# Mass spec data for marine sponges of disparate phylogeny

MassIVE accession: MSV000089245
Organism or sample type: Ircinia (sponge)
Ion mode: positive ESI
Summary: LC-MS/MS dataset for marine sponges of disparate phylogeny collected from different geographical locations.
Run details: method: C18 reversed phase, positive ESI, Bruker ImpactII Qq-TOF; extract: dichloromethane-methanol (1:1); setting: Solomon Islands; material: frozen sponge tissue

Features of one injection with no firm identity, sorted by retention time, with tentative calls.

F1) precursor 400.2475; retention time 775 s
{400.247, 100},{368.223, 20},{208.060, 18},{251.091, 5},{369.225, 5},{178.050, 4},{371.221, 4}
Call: Likely formula C24H33NO4 ([M+H]+, ion C24H34NO4+).
Annotated peaks: 400.247 = C24H34NO4+ precursor; 371.221 = C23H31O4+; 368.223 = C23H30NO3+; 208.060 = C10H10NO4+; 178.050 = C9H8NO3+
Chance of each structure for C24H33NO4 [M+H]+: COC1NC(=O)c2cc(O)c3c(c21)OC1(C3)C(C)CCC2C(C)(C)CCCC21C (in silico): 9%; COC1CC(C)(C)C2CCC(C)C3(C)Cc4cc(O)c5c(c4OC23C1)CNC5=O: 7%; something else: 84%

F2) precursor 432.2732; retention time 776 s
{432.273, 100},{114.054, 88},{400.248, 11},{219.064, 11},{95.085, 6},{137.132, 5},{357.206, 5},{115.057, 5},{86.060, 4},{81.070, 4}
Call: Likely formula C25H37NO5 ([M+H]+, ion C25H38NO5+).
Annotated peaks: 432.273 = C25H38NO5+ precursor; 400.248 = C24H34NO4+; 357.206 = C22H29O4+; 219.064 = C12H11O4+; 114.054 = C5H8NO2+; 95.085 = C7H11+; 86.060 = C4H8NO+; 81.070 = C6H9+

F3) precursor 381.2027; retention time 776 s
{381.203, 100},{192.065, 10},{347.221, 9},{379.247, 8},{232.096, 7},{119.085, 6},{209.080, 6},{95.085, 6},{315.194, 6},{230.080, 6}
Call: Composition C22H30NaO4+; not identified further. Another ion of the same compound would help confirm this.

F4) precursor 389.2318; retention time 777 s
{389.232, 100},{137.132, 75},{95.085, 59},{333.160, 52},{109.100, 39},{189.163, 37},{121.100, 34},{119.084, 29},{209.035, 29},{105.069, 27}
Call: Likely formula C23H32O5 ([M+H]+, ion C23H33O5+). A better scan would help confirm this.
Annotated peaks: 389.232 = C23H33O5+ precursor; 189.163 = C14H21+; 121.100 = C9H13+; 119.084 = C9H11+; 109.100 = C8H13+; 105.069 = C8H9+; 95.085 = C7H11+

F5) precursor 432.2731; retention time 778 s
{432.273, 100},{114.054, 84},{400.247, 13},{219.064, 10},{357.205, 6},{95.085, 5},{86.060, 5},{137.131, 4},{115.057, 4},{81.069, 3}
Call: Likely formula C25H37NO5 ([M+H]+, ion C25H38NO5+).
Annotated peaks: 432.273 = C25H38NO5+ precursor; 400.247 = C24H34NO4+; 357.205 = C22H29O4+; 219.064 = C12H11O4+; 114.054 = C5H8NO2+; 95.085 = C7H11+; 86.060 = C4H8NO+

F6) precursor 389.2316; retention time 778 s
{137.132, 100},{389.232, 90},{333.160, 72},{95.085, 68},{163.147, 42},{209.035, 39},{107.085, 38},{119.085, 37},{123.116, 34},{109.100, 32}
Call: Likely formula C23H32O5 ([M+H]+, ion C23H33O5+). A better scan would help confirm this.
Annotated peaks: 389.232 = C23H33O5+ precursor; 163.147 = C12H19+; 123.116 = C9H15+; 119.085 = C9H11+; 109.100 = C8H13+; 107.085 = C8H11+; 95.085 = C7H11+

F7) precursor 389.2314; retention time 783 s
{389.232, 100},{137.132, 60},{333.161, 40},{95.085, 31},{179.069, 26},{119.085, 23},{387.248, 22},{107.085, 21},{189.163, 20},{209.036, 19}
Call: Likely formula C23H32O5 ([M+H]+, ion C23H33O5+). A better scan would help confirm this.
Annotated peaks: 389.232 = C23H33O5+ precursor; 189.163 = C14H21+; 179.069 = C10H11O3+; 119.085 = C9H11+; 107.085 = C8H11+; 95.085 = C7H11+

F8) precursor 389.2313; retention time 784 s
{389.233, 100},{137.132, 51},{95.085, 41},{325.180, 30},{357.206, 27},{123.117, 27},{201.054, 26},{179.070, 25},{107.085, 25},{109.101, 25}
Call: Likely formula C23H32O5 ([M+H]+, ion C23H33O5+).
Annotated peaks: 389.233 = C23H33O5+ precursor; 357.206 = C22H29O4+; 325.180 = C21H25O3+; 201.054 = C12H9O3+; 179.070 = C10H11O3+; 123.117 = C9H15+; 109.101 = C8H13+; 107.085 = C8H11+; 95.085 = C7H11+
